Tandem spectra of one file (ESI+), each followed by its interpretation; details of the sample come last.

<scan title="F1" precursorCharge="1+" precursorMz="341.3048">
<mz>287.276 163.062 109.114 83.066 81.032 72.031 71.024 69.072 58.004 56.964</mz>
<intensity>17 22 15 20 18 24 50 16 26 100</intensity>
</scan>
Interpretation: The ion is C21H41O3+. This scan alone may not settle the call. Much of the strong signal is not assigned to this ion. It comes off at 1145 s.

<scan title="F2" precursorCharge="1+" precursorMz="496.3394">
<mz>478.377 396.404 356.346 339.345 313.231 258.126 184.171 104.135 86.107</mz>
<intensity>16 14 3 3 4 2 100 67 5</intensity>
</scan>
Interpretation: Best ion formula, uncertain: C24H51NO7P+. It comes off at 1148 s.

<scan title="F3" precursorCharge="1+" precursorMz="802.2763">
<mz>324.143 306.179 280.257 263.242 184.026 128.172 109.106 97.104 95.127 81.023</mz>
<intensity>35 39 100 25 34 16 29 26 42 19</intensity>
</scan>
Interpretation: No formula scored well. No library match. It comes off at 1144 s.

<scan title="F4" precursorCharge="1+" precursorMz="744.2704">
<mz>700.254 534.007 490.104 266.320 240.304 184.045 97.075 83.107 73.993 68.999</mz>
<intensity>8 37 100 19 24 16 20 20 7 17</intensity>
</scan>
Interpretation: Best ion formula, uncertain: C33H46NO18+. This scan alone may not settle the call. It comes off at 1148 s.

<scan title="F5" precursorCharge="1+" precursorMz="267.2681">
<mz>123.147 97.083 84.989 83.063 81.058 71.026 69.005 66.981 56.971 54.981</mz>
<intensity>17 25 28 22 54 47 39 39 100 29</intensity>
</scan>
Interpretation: The ion is C18H35O+. This scan alone may not settle the call. Much of the strong signal is not assigned to this ion. It comes off at 1143 s.

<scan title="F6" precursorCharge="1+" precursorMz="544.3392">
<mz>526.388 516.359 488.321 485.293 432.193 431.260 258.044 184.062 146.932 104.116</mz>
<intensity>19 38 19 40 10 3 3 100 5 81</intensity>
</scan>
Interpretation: Best ion formula, uncertain: C28H51NO7P+. This scan alone may not settle the call. It comes off at 1144 s.

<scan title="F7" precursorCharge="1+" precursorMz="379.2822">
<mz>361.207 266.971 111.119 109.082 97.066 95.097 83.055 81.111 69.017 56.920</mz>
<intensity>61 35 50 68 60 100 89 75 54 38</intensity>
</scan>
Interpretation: No formula scored well. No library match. It comes off at 1148 s.

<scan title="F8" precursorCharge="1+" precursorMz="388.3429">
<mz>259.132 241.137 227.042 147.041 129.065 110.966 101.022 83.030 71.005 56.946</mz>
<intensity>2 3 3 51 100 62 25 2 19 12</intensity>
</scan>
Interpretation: Best ion formula, uncertain: C22H46NO4+. This scan alone may not settle the call. Much of the strong signal is not assigned to this ion. It comes off at 1147 s.

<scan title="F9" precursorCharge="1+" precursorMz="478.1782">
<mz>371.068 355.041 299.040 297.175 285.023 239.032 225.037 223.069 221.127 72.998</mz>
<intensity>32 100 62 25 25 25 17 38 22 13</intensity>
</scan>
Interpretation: Likely siloxane background ion. This scan alone may not settle the call. It comes off at 1147 s.

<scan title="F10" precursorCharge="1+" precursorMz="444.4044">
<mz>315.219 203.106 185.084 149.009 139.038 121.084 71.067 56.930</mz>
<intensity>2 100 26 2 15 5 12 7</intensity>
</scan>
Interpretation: Best ion formula, uncertain: C26H54NO4+. This scan alone may not settle the call. It comes off at 1144 s.

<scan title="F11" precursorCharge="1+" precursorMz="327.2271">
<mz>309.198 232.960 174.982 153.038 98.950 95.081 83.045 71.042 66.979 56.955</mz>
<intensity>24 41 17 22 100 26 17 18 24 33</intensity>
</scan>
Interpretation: No formula scored well. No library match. It comes off at 1147 s.

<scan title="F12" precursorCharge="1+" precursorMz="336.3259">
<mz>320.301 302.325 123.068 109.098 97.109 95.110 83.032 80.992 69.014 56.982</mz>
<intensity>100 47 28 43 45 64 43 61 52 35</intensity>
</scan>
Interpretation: The ion is C22H42NO+. This scan alone may not settle the call. Much of the strong signal is not assigned to this ion. It comes off at 1144 s.

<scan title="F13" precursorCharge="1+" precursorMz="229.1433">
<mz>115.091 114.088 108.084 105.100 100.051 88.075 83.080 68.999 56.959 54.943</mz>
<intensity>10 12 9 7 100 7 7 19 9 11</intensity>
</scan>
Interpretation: Best ion formula, uncertain: C12H21O4+. It comes off at 1143 s.

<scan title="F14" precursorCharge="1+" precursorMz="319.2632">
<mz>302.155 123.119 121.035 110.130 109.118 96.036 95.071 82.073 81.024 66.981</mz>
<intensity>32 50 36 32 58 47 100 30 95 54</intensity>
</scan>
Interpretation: Best ion formula, uncertain: C21H35O2+. Much of the strong signal is not assigned to this ion. It comes off at 1147 s.

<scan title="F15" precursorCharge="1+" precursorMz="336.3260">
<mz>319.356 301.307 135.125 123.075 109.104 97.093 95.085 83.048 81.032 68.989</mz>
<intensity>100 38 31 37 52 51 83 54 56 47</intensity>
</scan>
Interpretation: The ion is C22H42NO+. This scan alone may not settle the call. Much of the strong signal is not assigned to this ion. It comes off at 1143 s.

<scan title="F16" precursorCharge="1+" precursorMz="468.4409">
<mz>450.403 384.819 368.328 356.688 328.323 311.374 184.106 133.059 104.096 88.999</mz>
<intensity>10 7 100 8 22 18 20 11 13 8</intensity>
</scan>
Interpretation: Best ion formula, uncertain: C29H58NO3+. It comes off at 1143 s.

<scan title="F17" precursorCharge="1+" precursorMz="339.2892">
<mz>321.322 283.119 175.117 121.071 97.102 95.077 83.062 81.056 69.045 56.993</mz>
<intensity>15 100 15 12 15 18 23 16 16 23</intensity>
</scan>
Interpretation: No formula scored well. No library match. It comes off at 1143 s.

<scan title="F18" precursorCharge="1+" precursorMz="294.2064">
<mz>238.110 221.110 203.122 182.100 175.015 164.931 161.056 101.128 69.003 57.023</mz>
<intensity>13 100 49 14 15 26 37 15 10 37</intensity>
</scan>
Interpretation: Best ion formula, uncertain: C17H28NO3+. Much of the strong signal is not assigned to this ion. It comes off at 1147 s.

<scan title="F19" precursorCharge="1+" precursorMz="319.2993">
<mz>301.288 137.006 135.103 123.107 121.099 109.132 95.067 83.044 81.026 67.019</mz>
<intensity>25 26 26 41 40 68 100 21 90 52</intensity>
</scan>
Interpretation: The ion is C22H39O+. This scan alone may not settle the call. Much of the strong signal is not assigned to this ion. It comes off at 1144 s.

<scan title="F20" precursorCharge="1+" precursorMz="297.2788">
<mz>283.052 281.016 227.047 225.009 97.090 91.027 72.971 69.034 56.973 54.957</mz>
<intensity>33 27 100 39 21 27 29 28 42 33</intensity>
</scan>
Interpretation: Best ion formula, uncertain: C19H37O2+. Much of the strong signal is not assigned to this ion. It comes off at 1147 s.

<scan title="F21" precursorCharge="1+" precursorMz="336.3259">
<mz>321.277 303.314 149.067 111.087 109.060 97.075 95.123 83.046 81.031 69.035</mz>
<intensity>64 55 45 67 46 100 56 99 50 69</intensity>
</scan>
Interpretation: The ion is C22H42NO+. This scan alone may not settle the call. Much of the strong signal is not assigned to this ion. It comes off at 1148 s.

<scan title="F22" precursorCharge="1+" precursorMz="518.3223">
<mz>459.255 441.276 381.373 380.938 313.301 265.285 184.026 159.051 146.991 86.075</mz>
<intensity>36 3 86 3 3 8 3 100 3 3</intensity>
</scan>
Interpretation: Best ion formula, uncertain: C24H50NNaO7P+. This scan alone may not settle the call. It comes off at 1147 s.

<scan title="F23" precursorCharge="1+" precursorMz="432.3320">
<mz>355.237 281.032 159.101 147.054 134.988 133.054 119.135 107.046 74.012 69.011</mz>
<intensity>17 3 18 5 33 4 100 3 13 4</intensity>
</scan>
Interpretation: The ion is C23H46NO6+. This scan alone may not settle the call. Much of the strong signal is not assigned to this ion. It comes off at 1147 s.

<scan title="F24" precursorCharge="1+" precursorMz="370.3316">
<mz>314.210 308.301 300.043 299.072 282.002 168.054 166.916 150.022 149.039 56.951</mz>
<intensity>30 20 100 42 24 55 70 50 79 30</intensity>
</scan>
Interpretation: Best ion formula, uncertain: C22H44NO3+. Much of the strong signal is not assigned to this ion. It comes off at 1143 s.

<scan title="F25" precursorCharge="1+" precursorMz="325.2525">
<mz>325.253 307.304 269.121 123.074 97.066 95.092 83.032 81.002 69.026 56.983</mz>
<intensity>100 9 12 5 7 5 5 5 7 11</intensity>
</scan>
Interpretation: The ion is C23H33O+. This scan alone may not settle the call. It comes off at 1143 s.

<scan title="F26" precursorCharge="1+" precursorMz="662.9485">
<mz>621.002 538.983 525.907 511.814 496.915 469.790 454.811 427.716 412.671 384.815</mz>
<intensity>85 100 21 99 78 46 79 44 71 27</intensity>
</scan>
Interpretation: Likely inorganic or metal-containing ion. It comes off at 1146 s.

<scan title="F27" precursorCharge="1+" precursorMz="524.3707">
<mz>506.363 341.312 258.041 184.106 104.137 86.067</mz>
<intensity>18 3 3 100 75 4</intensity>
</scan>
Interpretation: Best ion formula, uncertain: C26H55NO7P+. This scan alone may not settle the call. Much of the strong signal is not assigned to this ion. It comes off at 1148 s.

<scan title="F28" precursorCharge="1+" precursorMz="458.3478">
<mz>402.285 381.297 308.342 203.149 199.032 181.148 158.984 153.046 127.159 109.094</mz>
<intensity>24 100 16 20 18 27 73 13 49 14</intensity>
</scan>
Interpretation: Best ion formula, uncertain: C25H48NO6+. It comes off at 1147 s.

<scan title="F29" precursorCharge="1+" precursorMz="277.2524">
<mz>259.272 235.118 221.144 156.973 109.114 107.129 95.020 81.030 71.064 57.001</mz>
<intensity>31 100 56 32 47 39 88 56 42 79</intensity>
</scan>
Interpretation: No formula scored well. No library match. It comes off at 1145 s.

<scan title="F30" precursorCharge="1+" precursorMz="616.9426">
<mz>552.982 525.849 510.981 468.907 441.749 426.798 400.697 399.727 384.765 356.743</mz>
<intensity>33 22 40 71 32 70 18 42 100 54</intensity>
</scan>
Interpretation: Likely inorganic or metal-containing ion. It comes off at 1147 s.

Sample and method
Sample origin: Homo sapiens
Acquired on: Orbitrap Eclipse
Sample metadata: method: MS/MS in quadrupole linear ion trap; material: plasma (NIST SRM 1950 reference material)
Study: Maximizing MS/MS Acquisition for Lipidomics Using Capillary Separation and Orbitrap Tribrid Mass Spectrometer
